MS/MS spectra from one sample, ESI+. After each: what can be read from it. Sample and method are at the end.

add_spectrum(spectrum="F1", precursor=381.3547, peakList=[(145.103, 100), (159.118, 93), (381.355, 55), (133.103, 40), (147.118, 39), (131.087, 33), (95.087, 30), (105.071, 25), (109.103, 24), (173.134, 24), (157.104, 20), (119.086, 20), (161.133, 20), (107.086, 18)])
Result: Ion C28H45+, likely [M+H-2H2O]+ of C28H48O2; structure open. Retention time: 9.0 min.
Annotated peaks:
- m/z 95.087 C7H11+
- m/z 105.071 C8H9+
- m/z 107.086 C8H11+
- m/z 109.103 C8H13+
- m/z 119.086 C9H11+
- m/z 131.087 C10H11+
- m/z 133.103 C10H13+
- m/z 145.103 C11H13+
- m/z 147.118 C11H15+
- m/z 159.118 C12H15+
- m/z 161.133 C12H17+
- m/z 173.134 C13H17+
- m/z 381.355 C28H45+ (precursor)

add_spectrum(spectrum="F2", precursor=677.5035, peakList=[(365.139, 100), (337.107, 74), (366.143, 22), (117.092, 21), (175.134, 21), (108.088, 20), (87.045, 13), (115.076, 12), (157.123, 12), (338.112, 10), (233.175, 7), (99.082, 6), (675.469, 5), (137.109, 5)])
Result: Tentative composition C37H70N2NaO7+. This scan alone may not settle the call. Retention time: 9.0 min.

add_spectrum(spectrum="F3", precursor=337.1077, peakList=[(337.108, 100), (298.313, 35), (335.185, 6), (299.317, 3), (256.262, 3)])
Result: Tentative composition C18H18NaO5+. This scan alone may not settle the call. Retention time: 9.1 min.

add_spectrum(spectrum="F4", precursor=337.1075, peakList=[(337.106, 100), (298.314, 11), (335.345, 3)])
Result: Tentative composition C18H18NaO5+. This scan alone may not settle the call. Retention time: 9.1 min.

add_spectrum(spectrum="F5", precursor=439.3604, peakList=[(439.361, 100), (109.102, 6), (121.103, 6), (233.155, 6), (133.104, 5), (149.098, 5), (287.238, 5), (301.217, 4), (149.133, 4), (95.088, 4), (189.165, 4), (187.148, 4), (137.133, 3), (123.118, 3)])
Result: Ion C30H47O2+, likely [M+H]+ of C30H46O2; structure open. Retention time: 9.1 min.
Annotated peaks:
- m/z 109.102 C8H13+
- m/z 121.103 C9H13+
- m/z 123.118 C9H15+
- m/z 137.133 C10H17+
- m/z 149.098 C10H13O+
- m/z 149.133 C11H17+
- m/z 187.148 C14H19+
- m/z 189.165 C14H21+
- m/z 233.155 C15H21O2+
- m/z 287.238 C20H31O+
- m/z 301.217 C20H29O2+
- m/z 439.361 C30H47O2+ (precursor)
Ranked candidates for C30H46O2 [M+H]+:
- Olean-12-ene-3,11-dione, CC1(C)CCC2(C)CCC3(C)C(=CC(=O)C4C5(C)CCC(=O)C(C)(C)C5CCC43C)C2C1 (16%)
- CC1CCC2(C)CCC3(C)C(=CC(=O)C4C5(C)CCC(=O)C(C)(C)C5CCC43C)C2C1C (6%)
- not listed (78%)

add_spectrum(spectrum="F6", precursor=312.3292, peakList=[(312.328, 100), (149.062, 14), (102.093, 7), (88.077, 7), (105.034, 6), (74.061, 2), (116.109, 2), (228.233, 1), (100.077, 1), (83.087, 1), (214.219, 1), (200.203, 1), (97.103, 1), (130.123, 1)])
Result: Ion C20H42NO+, likely [M+H]+ of C20H41NO; structure open. Retention time: 9.2 min.

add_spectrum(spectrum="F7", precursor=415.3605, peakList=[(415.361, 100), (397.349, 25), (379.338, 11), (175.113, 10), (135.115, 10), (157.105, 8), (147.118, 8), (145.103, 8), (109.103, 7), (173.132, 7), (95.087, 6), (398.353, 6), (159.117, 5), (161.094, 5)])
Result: Ion C28H47O2+, likely [M+H]+ of C28H46O2; structure open. Retention time: 9.2 min.
Annotated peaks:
- m/z 95.087 C7H11+
- m/z 109.103 C8H13+
- m/z 135.115 C10H15+
- m/z 145.103 C11H13+
- m/z 147.118 C11H15+
- m/z 159.117 C12H15+
- m/z 173.132 C13H17+
- m/z 175.113 C12H15O+
- m/z 379.338 C28H43+
- m/z 397.349 C28H45O+
- m/z 415.361 C28H47O2+ (precursor)
Ranked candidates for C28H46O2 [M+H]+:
- CC(C)C(C)CCC(C)C1CCC2C3C(C=O)=C4CC(O)CCC4(C)C3CCC12C (14%)
- 7-Ketocampesterol, CC(C)C(C)CCC(C)C1CCC2C3C(=O)C=C4CC(O)CCC4(C)C3CCC12C (8%)
- CC(CCCC(C)(C)C)C1CCC2C3C(=O)C=C4CC(O)CCC4(C)C3CCC12C (5%)
- CCC(CCCC1CCC2C3C(=O)C=C4CC(O)CCC4(C)C3CCC12C)C(C)C (5%)
- not listed (68%)

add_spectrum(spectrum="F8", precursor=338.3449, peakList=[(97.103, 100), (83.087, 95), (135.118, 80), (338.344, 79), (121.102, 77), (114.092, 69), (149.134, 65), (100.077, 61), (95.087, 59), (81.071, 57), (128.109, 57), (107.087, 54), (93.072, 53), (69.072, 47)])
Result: Tentatively the lipid FA 22:1 amide (C22H43NO, [M+H]+). Retention time: 9.2 min.
Annotated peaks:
- m/z 69.072 C5H9+
- m/z 81.071 C6H9+
- m/z 83.087 C6H11+
- m/z 93.072 C7H9+
- m/z 95.087 C7H11+
- m/z 97.103 C7H13+
- m/z 100.077 C5H10NO+
- m/z 107.087 C8H11+
- m/z 114.092 C6H12NO+
- m/z 121.102 C9H13+
- m/z 128.109 C7H14NO+
- m/z 135.118 C10H15+
- m/z 149.134 C11H17+
- m/z 338.344 C22H44NO+ (precursor)

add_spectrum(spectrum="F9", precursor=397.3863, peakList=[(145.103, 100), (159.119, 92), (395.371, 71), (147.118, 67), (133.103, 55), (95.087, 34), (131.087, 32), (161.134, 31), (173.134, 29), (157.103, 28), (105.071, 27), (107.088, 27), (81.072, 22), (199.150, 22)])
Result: Tentative composition C29H49+. This scan alone may not settle the call. Retention time: 9.2 min.
Annotated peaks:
- m/z 81.072 C6H9+
- m/z 95.087 C7H11+
- m/z 105.071 C8H9+
- m/z 131.087 C10H11+
- m/z 133.103 C10H13+
- m/z 145.103 C11H13+
- m/z 147.118 C11H15+
- m/z 157.103 C12H13+
- m/z 159.119 C12H15+
- m/z 161.134 C12H17+
- m/z 173.134 C13H17+
- m/z 199.150 C15H19+

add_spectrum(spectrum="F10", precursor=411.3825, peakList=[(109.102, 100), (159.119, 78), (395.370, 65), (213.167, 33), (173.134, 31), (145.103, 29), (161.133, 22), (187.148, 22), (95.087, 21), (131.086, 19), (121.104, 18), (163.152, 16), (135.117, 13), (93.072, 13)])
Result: Ion C26H51O3+, likely [M+H]+ of C26H50O3; structure open. This scan alone may not settle the call. Retention time: 9.3 min.
Annotated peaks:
- m/z 95.087 C7H11+
- m/z 109.102 C8H13+
- m/z 131.086 C10H11+
- m/z 135.117 C10H15+
- m/z 145.103 C11H13+
- m/z 159.119 C12H15+
- m/z 161.133 C12H17+
- m/z 173.134 C13H17+
- m/z 187.148 C14H19+

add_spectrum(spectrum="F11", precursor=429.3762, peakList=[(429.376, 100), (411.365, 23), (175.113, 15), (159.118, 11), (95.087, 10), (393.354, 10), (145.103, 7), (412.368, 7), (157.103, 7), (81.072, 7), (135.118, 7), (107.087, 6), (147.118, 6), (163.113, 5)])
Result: Ion C29H49O2+, likely [M+H]+ of C29H48O2; structure open. Retention time: 9.4 min.
Annotated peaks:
- m/z 81.072 C6H9+
- m/z 95.087 C7H11+
- m/z 107.087 C8H11+
- m/z 135.118 C10H15+
- m/z 145.103 C11H13+
- m/z 147.118 C11H15+
- m/z 157.103 C12H13+
- m/z 159.118 C12H15+
- m/z 163.113 C11H15O+
- m/z 175.113 C12H15O+
- m/z 393.354 C29H45+
- m/z 411.365 C29H47O+
- m/z 429.376 C29H49O2+ (precursor)
Ranked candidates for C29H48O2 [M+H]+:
- CCC(CCC(C)C1CCC2C3C(=O)C=C4CC(O)CCC4(C)C3CCC12C)C(C)C (30%)
- CCC(CCC(C)C1CCC2C3C(C=O)=C4CC(O)CCC4(C)C3CCC12C)C(C)C (8%)
- Stigmastane-3,6-dione, CCC(CCC(C)C1CCC2C3CC(=O)C4CC(=O)CCC4(C)C3CCC12C)C(C)C (5%)
- CCC(CCC(C)C1CCC2C3C(=O)C(=O)C4CCCCC4(C)C3CCC12C)C(C)C (3%)
- not listed (54%)

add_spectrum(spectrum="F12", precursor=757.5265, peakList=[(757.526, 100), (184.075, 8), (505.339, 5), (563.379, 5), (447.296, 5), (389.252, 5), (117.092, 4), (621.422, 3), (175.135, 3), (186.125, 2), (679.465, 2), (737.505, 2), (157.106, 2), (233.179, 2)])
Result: Tentative composition C42H75N2NaO6P+. This ion alone may not settle the call. Retention time: 9.4 min.
Annotated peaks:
- m/z 117.092 C6H13O2+
- m/z 186.125 C11H17NNa+
- m/z 757.526 C42H75N2NaO6P+ (precursor)

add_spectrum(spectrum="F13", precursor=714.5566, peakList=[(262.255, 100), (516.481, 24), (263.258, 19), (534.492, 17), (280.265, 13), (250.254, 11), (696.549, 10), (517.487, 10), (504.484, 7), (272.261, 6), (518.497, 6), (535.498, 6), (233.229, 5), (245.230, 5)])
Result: Tentatively the lipid HexCer 34:2;O3 (C40H75NO9, [M+H]+). Retention time: 9.5 min.
Annotated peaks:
- m/z 233.229 C17H29+
- m/z 250.254 C17H32N+
- m/z 262.255 C18H32N+
- m/z 272.261 C16H34NO2+
- m/z 280.265 C18H34NO+
- m/z 504.484 C33H62NO2+
- m/z 516.481 C34H62NO2+
- m/z 518.497 C34H64NO2+
- m/z 534.492 C34H64NO3+
- m/z 696.549 C40H74NO8+

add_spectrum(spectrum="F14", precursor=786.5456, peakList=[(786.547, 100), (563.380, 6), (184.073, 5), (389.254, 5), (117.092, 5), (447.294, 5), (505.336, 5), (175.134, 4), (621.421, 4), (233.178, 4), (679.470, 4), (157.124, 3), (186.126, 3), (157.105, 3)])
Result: Tentative composition C44H78NNaO7P+. This ion alone may not settle the call. Retention time: 9.6 min.
Annotated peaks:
- m/z 117.092 C6H13O2+
- m/z 157.124 C9H17O2+
- m/z 175.134 C9H19O3+
- m/z 186.126 C11H17NNa+
- m/z 786.547 C44H78NNaO7P+ (precursor)

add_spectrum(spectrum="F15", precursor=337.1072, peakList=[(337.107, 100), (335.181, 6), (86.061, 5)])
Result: Tentative composition C18H18NaO5+. This scan alone may not settle the call. Retention time: 9.6 min.

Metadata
Sample origin: Homo sapiens
Mass spectrometer: maXis
Preparation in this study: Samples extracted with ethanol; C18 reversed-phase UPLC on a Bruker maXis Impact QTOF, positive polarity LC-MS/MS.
Material: feces
Method: C18 RP-UPLC maXis Impact positive mode
Clinical group: healthy late preterm infant
Tags: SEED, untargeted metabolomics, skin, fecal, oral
